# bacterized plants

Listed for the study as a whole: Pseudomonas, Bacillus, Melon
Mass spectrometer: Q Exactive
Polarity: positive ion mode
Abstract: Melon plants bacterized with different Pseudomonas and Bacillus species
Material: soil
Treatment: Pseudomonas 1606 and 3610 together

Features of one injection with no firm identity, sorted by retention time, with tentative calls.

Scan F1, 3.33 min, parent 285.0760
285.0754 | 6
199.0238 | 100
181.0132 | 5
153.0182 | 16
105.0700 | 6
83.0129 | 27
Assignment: Low-mass fragments fit 105.0700 C8H9+, 83.0129 C4H3O2+.

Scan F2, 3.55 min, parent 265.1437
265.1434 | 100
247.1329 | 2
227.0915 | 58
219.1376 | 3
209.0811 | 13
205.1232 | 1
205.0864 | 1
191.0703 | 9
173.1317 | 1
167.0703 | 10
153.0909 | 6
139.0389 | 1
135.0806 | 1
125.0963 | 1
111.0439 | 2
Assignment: Ion C15H21O4+, likely [M+H]+ of C15H20O4; structure open.

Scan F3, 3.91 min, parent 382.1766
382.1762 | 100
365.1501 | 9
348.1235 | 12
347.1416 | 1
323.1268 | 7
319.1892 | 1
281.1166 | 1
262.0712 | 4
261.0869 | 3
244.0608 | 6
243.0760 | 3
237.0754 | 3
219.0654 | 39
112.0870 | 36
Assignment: Ion C21H24N3O4+, likely [M+H]+ of C21H23N3O4; structure open.
Peak formulas, by exact mass: 112.0870 = C5H10N3+ | 219.0654 = C12H11O4+ | 243.0760 = C13H11N2O3+ | 244.0608 = C13H10NO4+ | 261.0869 = C13H13N2O4+ | 323.1268 = C20H19O4+ (CH5N3 lost) | 365.1501 = C21H21N2O4+ (NH3 lost) | 382.1762 = C21H24N3O4+ precursor

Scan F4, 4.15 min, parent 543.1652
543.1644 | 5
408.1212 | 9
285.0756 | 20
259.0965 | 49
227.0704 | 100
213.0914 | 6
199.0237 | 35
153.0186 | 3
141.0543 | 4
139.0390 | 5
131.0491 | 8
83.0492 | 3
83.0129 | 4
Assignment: Candidate ion formulas, none certain: C31H27O9+ 0.21.

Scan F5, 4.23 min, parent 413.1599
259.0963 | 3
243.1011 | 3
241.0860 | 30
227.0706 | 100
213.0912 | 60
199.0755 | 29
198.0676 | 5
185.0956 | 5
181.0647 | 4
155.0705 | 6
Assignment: Ion formula probably C23H25O7+.
Chance of each structure for C23H24O7 [M+H]+: 0.10 COC(=O)C1(COc2c(-c3ccc4c(c3)COC4=O)ccc(OC)c2OC)CCC1 | 0.90 none of these
Peak formulas, by exact mass: 155.0705 = C8H11O3+ | 181.0647 = C13H9O+ | 185.0956 = C13H13O+ | 199.0755 = C13H11O2+ | 213.0912 = C14H13O2+ | 227.0706 = C14H11O3+ | 241.0860 = C15H13O3+

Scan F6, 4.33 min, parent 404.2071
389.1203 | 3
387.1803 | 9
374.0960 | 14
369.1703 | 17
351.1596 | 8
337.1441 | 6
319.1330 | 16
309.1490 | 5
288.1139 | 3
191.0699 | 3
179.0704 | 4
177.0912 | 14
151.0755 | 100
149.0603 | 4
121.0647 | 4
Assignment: [M+NH4]+ of C22H26O6; best candidate, uncertain: Arctigenin methyl ether, COc1ccc(CC2COC(=O)C2Cc2ccc(OC)c(OC)c2)cc1OC.
Chance of each structure for C22H26O6 [M+NH4]+: 0.64 Arctigenin methyl ether, COc1ccc(CC2COC(=O)C2Cc2ccc(OC)c(OC)c2)cc1OC | 0.05 CCOc1cc(CC2C(=O)OCC2Cc2ccc(OC)c(OC)c2)ccc1O | 0.31 none of these
Peak formulas, by exact mass: 151.0755 = C9H11O2+ | 177.0912 = C11H13O2+ | 309.1490 = C20H21O3+ (C2H9NO3 lost) | 319.1330 = C21H19O3+ (CH11NO3 lost) | 337.1441 = C21H21O4+ (CH9NO2 lost) | 351.1596 = C22H23O4+ (2 H2O + NH3 lost) | 369.1703 = C22H25O5+ (H2O + NH3 lost) | 387.1803 = C22H27O6+ (NH3 lost)

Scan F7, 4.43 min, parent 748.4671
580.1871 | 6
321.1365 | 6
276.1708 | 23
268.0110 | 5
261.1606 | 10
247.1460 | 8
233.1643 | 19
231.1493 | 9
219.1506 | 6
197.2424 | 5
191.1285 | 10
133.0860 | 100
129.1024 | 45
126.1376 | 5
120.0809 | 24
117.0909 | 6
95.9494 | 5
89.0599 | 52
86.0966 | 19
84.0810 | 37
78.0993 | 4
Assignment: Low-mass fragments fit 120.0809 C8H10N+, 89.0599 C4H9O2+, 86.0966 C5H12N+, 84.0810 C5H10N+.

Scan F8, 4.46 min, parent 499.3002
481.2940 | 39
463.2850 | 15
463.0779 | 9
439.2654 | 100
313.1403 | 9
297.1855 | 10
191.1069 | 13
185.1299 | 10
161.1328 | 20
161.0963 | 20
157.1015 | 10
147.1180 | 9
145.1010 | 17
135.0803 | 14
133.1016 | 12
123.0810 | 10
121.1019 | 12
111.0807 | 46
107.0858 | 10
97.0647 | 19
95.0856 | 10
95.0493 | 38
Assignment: Low-mass fragments fit 161.1328 C12H17+, 157.1015 C12H13+, 145.1010 C11H13+, 133.1016 C10H13+, 123.0810 C8H11O+, 111.0807 C7H11O+, 107.0858 C8H11+, 95.0856 C7H11+.

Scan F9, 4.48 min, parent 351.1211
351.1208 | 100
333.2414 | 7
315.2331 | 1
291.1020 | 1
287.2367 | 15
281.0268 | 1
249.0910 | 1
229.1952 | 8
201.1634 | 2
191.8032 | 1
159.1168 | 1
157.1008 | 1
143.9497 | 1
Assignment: Composition C19H20NaO5+; not identified further. This ion alone may not settle the call.

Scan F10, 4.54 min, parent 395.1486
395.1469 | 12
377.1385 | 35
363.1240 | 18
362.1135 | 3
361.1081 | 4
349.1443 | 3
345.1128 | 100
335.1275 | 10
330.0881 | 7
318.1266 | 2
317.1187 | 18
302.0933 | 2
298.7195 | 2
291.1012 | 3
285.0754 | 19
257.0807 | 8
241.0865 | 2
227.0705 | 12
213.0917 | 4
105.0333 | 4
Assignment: Ion C23H23O6+, likely [M+H]+ of C23H22O6; structure open.
Chance of each structure for C23H22O6 [M+H]+: 0.13 9-(2,6-dimethoxyphenyl)-1,8-dimethoxyxanthen-9-ol, COc1cccc(OC)c1C1(O)c2c(OC)cccc2Oc2cccc(OC)c21 | 0.06 COC1=CC(=C(c2ccccc2)c2cc(CO)c(O)c(OC)c2)C=C(OC)C1=O | 0.81 none of these
Peak formulas, by exact mass: 227.0705 = C14H11O3+ | 257.0807 = C15H13O4+ | 285.0754 = C16H13O5+ | 317.1187 = C21H17O3+ (C2H6O3 lost) | 335.1275 = C21H19O4+ (C2H4O2 lost) | 345.1128 = C22H17O4+ (CH6O2 lost) | 361.1081 = C22H17O5+ (CH6O lost) | 363.1240 = C22H19O5+ (CH4O lost) | 377.1385 = C23H21O5+ (H2O lost) | 395.1469 = C23H23O6+ precursor

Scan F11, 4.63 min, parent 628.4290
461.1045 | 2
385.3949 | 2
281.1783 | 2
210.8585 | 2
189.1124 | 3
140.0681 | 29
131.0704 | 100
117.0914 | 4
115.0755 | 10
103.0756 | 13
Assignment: Ion C30H62NO12+, likely [M+NH4]+ of C30H58O12; structure open.
Peak formulas, by exact mass: 103.0756 = C5H11O2+ | 115.0755 = C6H11O2+ | 131.0704 = C6H11O3+

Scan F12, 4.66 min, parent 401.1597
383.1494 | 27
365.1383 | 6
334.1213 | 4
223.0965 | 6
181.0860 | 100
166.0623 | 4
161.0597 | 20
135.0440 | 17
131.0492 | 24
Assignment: [M+H]+ of C22H24O7, probably Yatein, COc1cc(CC2C(=O)OCC2Cc2ccc3c(c2)OCO3)cc(OC)c1OC. Likely class: Furanoid lignans.
Chance of each structure for C22H24O7 [M+H]+: 0.73 Yatein, COc1cc(CC2C(=O)OCC2Cc2ccc3c(c2)OCO3)cc(OC)c1OC | 0.27 none of these
Peak formulas, by exact mass: 131.0492 = C9H7O+ | 135.0440 = C8H7O2+ methylenedioxybenzyl or methoxybenzoyl | 161.0597 = C10H9O2+ | 181.0860 = C10H13O3+ (*Cc1cc(OC)c(OC)c(OC)c1) | 223.0965 = C12H15O4+ | 365.1383 = C22H21O5+ (2 H2O lost) | 383.1494 = C22H23O6+ (H2O lost)

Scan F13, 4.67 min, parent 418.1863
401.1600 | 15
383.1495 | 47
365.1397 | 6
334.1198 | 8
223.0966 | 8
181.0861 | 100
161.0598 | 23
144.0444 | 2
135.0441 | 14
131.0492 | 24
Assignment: [M+NH4]+ of C22H24O7; best candidate, uncertain: Yatein, COc1cc(CC2C(=O)OCC2Cc2ccc3c(c2)OCO3)cc(OC)c1OC. Likely class: Furanoid lignans.
Chance of each structure for C22H24O7 [M+NH4]+: 0.63 Yatein, COc1cc(CC2C(=O)OCC2Cc2ccc3c(c2)OCO3)cc(OC)c1OC | 0.08 Isoyatein, COc1cc(CC2COC(=O)C2Cc2ccc3c(c2)OCO3)cc(OC)c1OC | 0.29 none of these
Peak formulas, by exact mass: 131.0492 = C9H7O+ | 135.0441 = C8H7O2+ | 161.0598 = C10H9O2+ | 181.0861 = C10H13O3+ | 223.0966 = C12H15O4+ | 365.1397 = C22H21O5+ (2 H2O + NH3 lost) | 383.1495 = C22H23O6+ (H2O + NH3 lost) | 401.1600 = C22H25O7+ (NH3 lost)

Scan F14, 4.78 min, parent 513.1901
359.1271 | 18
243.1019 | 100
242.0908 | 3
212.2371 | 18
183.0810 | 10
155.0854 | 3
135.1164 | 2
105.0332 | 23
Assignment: Ion formula probably C31H29O7+.
Chance of each structure for C31H28O7 [M+H]+: 0.39 COc1cc(O)c(C(c2ccccc2)c2c(O)c(C)c(O)c3c2OC(c2ccccc2)CC3=O)c(O)c1C | 0.61 none of these
Peak formulas, by exact mass: 105.0332 = C7H5O+ | 183.0810 = C13H11O+ | 243.1019 = C15H15O3+ | 359.1271 = C23H19O4+

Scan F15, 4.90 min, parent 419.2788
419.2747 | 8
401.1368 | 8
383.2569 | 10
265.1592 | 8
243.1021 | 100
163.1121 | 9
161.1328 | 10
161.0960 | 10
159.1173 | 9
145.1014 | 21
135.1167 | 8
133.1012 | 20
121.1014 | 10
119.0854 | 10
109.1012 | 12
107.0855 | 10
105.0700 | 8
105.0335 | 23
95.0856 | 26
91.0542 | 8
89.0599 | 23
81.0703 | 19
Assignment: Mass differences fit 2 H2O to 383.2569. Low-mass fragments fit 163.1121 C11H15O+, 161.1328 C12H17+, 159.1173 C12H15+, 145.1014 C11H13+, 135.1167 C10H15+, 133.1012 C10H13+, 119.0854 C9H11+, 109.1012 C8H13+, 107.0855 C8H11+, 105.0700 C8H9+, 95.0856 C7H11+, 91.0542 C7H7+, 89.0599 C4H9O2+, 81.0703 C6H9+.
